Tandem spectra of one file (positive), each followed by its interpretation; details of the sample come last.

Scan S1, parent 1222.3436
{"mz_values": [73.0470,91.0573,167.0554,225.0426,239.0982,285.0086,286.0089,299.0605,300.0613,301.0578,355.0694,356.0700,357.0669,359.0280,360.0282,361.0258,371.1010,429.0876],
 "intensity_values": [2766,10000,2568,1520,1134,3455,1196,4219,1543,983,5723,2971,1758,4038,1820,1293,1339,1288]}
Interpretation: Reads as siloxane background ion. Retention time: 443 s.

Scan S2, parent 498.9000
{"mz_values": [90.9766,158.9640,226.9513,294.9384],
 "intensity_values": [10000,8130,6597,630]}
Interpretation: Probably not a sample metabolite as such: salt cluster ion, C7H3O10F6Na6+. Retention time: 443 s.

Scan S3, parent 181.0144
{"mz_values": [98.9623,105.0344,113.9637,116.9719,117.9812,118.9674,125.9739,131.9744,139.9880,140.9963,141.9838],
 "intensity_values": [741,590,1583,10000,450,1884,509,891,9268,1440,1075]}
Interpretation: Reads as inorganic or metal-containing ion. Retention time: 443 s.

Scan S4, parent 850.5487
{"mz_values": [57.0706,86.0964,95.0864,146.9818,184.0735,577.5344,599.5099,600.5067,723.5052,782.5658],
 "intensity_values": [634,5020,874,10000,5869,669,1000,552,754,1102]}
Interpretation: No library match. Formula: undetermined. Retention time: 444 s.

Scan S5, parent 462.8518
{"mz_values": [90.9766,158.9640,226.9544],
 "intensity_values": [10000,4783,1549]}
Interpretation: Probably not a sample metabolite as such: salt cluster ion, C4H8O10Cl2Na6K+. Retention time: 445 s.

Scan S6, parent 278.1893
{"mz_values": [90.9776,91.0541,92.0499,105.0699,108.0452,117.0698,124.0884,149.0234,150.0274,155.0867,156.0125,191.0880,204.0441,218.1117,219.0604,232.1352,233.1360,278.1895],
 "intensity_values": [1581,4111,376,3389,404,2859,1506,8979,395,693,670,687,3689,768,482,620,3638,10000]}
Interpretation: Composition C20H24N+; not identified further. Retention time: 447 s.

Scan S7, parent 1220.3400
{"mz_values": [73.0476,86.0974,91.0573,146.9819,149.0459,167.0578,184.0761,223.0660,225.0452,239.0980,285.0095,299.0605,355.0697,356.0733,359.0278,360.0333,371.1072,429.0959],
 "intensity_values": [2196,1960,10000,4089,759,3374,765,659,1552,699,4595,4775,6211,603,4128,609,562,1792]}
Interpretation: Reads as siloxane background ion. Retention time: 448 s.

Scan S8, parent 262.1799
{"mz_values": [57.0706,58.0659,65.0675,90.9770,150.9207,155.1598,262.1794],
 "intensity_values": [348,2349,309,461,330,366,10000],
 "ion": ["C4H9+","C3H8N+","","","","","C16H24NO2+ precursor"]}
Interpretation: Ion C16H24NO2+, likely [M+H]+ of C16H23NO2; structure open. A better scan would help confirm this. Retention time: 449 s.
Candidates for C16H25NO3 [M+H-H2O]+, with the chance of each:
- Axomadol, COc1cccc(C2(O)CC(O)CCC2CN(C)C)c1: 11%
- none of these: 89%

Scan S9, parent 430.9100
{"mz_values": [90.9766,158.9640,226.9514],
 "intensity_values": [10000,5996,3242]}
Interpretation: Reads as inorganic or metal-containing ion. Retention time: 449 s.

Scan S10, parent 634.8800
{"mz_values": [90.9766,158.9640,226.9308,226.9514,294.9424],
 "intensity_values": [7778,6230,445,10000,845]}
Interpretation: Reads as inorganic or metal-containing ion. Retention time: 450 s.

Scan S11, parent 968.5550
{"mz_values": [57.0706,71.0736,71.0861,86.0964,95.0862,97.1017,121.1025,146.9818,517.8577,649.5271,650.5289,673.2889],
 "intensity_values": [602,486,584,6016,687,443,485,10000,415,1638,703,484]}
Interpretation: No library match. Formula: undetermined. Retention time: 451 s.

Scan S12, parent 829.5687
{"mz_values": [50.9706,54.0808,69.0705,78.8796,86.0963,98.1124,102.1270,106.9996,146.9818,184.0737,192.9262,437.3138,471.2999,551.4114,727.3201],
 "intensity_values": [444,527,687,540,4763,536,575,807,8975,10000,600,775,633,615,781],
 "ion": ["","","C5H9+","","C5H12N+","","C6H16N+","","","C5H15NO4P+","","","C24H44N2O5P+","",""]}
Interpretation: Best ion formula, uncertain: C44H82N2O10P+. This ion alone may not settle the call. Retention time: 451 s.

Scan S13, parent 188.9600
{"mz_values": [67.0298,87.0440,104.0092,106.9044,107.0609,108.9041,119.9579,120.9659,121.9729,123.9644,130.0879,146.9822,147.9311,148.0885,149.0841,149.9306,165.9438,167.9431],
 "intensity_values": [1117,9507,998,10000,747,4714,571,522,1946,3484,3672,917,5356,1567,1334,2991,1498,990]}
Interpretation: Reads as inorganic or metal-containing ion. Retention time: 452 s.

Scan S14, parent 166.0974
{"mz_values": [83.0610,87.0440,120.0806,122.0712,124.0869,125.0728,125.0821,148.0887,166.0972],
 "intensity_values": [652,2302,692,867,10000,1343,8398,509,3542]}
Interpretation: Composition C8H12N3O+; not identified further. A better scan would help confirm this. Retention time: 452 s.

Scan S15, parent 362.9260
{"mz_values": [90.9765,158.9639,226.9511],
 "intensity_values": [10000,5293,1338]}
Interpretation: Probably not a sample metabolite as such: salt cluster ion, C5H5O10Na6+. Retention time: 453 s.

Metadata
MS platform: Q Exactive
Run details: method: C18 RP-UHPLC, positive mode, Q Exactive; run type: blank
Data set: ONR HumanStudy
Tags: Sleep
